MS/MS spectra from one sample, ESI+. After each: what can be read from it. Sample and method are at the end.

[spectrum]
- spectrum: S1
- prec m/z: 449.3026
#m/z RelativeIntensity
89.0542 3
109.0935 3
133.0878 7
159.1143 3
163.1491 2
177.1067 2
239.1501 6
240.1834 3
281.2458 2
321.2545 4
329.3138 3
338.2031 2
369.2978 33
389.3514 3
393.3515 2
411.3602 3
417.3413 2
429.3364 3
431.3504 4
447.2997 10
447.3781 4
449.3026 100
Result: Fragments with one fitting formula: 163.1491 C12H19+. Retention 5.2 min.

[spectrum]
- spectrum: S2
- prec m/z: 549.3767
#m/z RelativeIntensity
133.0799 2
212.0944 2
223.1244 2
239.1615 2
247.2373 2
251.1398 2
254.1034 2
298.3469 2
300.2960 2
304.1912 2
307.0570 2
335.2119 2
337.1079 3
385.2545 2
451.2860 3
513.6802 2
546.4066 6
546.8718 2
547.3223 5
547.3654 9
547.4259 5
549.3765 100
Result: Ion formula probably C32H53O7+. This scan alone may not settle the call. Retention 5.3 min.

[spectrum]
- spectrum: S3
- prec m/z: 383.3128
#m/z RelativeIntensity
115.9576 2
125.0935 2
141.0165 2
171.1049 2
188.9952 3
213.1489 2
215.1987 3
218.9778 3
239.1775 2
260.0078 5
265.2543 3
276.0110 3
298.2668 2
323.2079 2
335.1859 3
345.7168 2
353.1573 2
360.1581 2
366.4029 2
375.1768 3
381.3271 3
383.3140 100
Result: Ion formula probably C23H43O4+. This scan alone may not settle the call. Retention 5.3 min.

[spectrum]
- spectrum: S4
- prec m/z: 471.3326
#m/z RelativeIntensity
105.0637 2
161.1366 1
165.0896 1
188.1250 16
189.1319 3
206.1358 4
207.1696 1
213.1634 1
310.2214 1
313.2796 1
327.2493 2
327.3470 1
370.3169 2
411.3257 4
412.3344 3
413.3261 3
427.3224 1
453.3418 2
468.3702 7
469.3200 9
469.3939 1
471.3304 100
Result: Fragments with one fitting formula: 105.0637 C3H9N2O2+. Retention 5.3 min.

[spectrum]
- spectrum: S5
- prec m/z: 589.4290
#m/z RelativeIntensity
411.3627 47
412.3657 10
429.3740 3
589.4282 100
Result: Ion formula C30H62NaO9+; adduct and structure open. Another ion of the same compound would help confirm this. Retention 5.3 min.

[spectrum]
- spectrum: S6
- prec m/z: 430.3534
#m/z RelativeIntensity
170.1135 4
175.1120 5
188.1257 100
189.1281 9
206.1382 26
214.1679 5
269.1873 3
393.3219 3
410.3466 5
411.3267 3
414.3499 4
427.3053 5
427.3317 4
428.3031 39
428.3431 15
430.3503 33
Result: Ion C24H48NO5+, likely [M+H]+ of C24H47NO5; structure open. Likely class: Fatty Acyls. This scan alone may not settle the call. Retention 5.3 min.
Peaks: m/z 175.1120 C12H15O+ | m/z 188.1257 C9H18NO3+ | m/z 206.1382 C9H20NO4+ | m/z 430.3503 C24H48NO5+ (precursor)

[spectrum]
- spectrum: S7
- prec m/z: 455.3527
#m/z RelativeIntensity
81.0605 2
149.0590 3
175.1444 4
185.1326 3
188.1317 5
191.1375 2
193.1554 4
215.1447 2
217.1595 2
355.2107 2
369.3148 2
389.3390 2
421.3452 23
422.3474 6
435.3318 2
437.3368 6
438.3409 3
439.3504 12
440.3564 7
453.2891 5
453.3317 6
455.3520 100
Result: Ion formula probably C30H47O3+. Retention 5.3 min.

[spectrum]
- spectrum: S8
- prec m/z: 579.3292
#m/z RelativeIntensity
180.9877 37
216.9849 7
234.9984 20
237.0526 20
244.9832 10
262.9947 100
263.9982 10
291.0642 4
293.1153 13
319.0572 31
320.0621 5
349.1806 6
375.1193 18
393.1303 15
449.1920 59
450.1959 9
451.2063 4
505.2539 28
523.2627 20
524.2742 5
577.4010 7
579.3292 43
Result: Ion formula probably C28H52O10P+. Retention 5.3 min.
Peaks: m/z 180.9877 C4H6O6P+ | m/z 234.9984 C7H8O7P+ | m/z 244.9832 C8H6O7P+ | m/z 393.1303 C16H26O9P+ | m/z 449.1920 C20H34O9P+ | m/z 505.2539 C24H42O9P+ | m/z 523.2627 C24H44O10P+ | m/z 579.3292 C28H52O10P+ (precursor)

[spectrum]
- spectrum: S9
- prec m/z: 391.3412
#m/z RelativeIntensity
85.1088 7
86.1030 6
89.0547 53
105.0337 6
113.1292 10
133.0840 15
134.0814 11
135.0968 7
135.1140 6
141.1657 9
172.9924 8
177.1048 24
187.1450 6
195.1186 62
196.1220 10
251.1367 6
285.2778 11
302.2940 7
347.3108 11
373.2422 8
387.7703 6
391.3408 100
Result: Ion formula probably C22H47O5+. Retention 5.3 min.

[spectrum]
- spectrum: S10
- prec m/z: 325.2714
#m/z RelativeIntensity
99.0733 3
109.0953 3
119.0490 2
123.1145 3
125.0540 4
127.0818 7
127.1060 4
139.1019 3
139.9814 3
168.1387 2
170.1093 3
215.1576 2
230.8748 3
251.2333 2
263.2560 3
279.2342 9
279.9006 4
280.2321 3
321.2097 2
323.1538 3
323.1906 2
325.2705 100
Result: Ion formula C20H37O3+; adduct and structure open. This scan alone may not settle the call. Retention 5.3 min.

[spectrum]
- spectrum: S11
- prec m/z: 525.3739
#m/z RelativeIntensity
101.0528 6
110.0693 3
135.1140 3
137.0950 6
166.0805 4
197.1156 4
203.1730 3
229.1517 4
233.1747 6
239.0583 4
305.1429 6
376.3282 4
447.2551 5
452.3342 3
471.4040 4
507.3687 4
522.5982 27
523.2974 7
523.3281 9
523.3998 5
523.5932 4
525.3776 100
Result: Ion formula probably C28H54NaO7+. This scan alone may not settle the call. Retention 5.4 min.

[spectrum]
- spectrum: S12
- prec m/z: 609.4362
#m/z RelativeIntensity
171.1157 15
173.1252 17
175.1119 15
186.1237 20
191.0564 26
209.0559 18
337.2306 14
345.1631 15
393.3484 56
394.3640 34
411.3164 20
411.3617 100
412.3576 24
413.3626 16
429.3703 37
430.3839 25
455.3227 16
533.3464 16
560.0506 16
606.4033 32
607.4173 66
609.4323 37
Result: Ion formula probably C35H61O8+. This scan alone may not settle the call. Retention 5.4 min.

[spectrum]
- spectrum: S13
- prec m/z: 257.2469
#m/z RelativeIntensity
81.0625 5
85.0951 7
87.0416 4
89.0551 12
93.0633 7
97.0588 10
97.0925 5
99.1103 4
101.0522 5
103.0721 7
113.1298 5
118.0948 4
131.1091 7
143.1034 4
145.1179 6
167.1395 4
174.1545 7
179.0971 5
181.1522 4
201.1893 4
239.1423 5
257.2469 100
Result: Ion formula C16H33O2+; adduct and structure open. This scan alone may not settle the call. Retention 5.4 min.

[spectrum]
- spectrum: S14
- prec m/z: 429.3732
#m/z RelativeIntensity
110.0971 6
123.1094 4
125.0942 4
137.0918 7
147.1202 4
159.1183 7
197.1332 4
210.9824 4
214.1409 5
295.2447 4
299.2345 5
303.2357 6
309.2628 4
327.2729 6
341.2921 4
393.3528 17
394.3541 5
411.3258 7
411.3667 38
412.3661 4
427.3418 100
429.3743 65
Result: Ion formula probably C29H49O2+. Retention 5.5 min.

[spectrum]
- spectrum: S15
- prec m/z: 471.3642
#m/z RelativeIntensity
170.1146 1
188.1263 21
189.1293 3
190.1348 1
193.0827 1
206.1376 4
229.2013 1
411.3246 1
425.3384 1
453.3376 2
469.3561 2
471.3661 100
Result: Ion formula probably C25H52NaO6+. Another ion of the same compound would help confirm this. Retention 5.5 min.

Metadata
Organism: Homo sapiens
MS platform: maXis
This injection: clinical group: healthy; material: skin
Project: DrugMetabolism
